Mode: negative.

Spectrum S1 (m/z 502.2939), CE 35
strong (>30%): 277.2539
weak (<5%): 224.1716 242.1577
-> Best ion formula, uncertain: C25H45NO7P-. This scan alone may not settle the call. Estimated probability 0.74. It comes off at 76.7 min.
Possible structures for C25H46NO7P [M-H]- (probability): CCC=CCC=CCC=CCCCCCCCC(=O)OCC(O)COP(=O)(O)OCCN(C)C: 0.11 | not listed: 0.89
Fragment ions: 277.2539 = C19H33O-

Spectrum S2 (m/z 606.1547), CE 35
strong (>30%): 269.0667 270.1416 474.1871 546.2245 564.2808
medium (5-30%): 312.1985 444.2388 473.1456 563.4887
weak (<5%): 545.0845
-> Best ion formula, uncertain: C28H29O15-. The selected precursor is its M+1 isotope peak. It comes off at 76.7 min.

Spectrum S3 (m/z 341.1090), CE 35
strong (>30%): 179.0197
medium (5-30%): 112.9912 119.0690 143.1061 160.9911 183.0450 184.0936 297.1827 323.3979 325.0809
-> Formula candidates: C13H17N4O7- 0.09. It comes off at 76.8 min.

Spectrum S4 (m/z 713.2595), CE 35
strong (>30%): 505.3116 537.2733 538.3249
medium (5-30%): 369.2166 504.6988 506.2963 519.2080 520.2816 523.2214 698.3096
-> Ion formula C40H41O12-; adduct and structure open. This scan alone may not settle the call. Much of the strong signal is not assigned to this ion. It comes off at 76.8 min.

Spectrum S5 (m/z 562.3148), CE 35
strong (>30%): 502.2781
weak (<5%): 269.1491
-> Best ion formula, uncertain: C27H49NO9P-. This ion alone may not settle the call. Much of the strong signal is not assigned to this ion. It comes off at 76.9 min.

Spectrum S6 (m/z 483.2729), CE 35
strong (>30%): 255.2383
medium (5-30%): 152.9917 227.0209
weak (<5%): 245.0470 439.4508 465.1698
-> Best ion formula, uncertain: C22H44O9P-. This scan alone may not settle the call. Much of the strong signal is not assigned to this ion. It comes off at 77.0 min.

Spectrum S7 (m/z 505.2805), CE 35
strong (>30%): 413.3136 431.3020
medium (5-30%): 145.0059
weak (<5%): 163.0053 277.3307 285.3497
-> Ion formula C28H41O8-; adduct and structure open. This scan alone may not settle the call. Much of the strong signal is not assigned to this ion. It comes off at 77.2 min.

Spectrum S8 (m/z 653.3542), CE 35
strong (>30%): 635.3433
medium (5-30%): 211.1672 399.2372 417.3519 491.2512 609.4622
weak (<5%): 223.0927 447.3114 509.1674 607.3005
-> Formula candidates: C35H49N4O8- 0.13. Precursor loses H2O to 635.3433. It comes off at 77.3 min.

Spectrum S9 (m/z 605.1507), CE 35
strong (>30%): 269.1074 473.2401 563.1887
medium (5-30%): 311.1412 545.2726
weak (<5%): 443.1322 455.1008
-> Ion formula C28H29O15-; adduct and structure open. This scan alone may not settle the call. Much of the strong signal is not assigned to this ion. It comes off at 77.6 min.

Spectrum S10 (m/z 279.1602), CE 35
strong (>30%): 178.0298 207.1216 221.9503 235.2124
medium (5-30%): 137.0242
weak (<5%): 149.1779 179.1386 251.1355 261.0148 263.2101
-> Best ion formula, uncertain: C16H23O4-. This scan alone may not settle the call. Much of the strong signal is not assigned to this ion. It comes off at 77.7 min.

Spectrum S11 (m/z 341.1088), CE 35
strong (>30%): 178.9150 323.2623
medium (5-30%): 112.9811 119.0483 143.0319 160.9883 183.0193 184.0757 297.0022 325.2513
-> Best ion formula, uncertain: C12H21O11-. Much of the strong signal is not assigned to this ion. It comes off at 77.9 min.

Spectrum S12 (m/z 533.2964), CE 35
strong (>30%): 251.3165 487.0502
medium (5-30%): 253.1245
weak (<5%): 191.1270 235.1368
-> Ion formula C26H45O11-; adduct and structure open. This scan alone may not settle the call. Much of the strong signal is not assigned to this ion. It comes off at 77.9 min.

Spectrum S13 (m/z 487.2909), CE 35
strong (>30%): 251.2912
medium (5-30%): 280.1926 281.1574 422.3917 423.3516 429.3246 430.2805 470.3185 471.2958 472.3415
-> Best ion formula, uncertain: C25H43O9-. This ion alone may not settle the call. Much of the strong signal is not assigned to this ion. It comes off at 78.0 min.

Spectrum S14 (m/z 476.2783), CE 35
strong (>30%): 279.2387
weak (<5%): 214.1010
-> Ion formula C23H43NO7P-; adduct and structure open. This scan alone may not settle the call. It comes off at 78.1 min.

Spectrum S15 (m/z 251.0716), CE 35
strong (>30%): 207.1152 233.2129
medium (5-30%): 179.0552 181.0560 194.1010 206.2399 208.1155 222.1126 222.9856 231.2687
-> Best ion formula, uncertain: C16H11O3-. This scan alone may not settle the call. It comes off at 78.1 min.

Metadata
Listed for the study as a whole: Petroselinum crispum, blank sample
MS platform: LTQ-FT (Thermo Fisher Scientific)
Sample metadata: tissue: shoot; organism: Petroselinum crispum; cultivar: Paramount
Project: LC-MS analysis of parsley
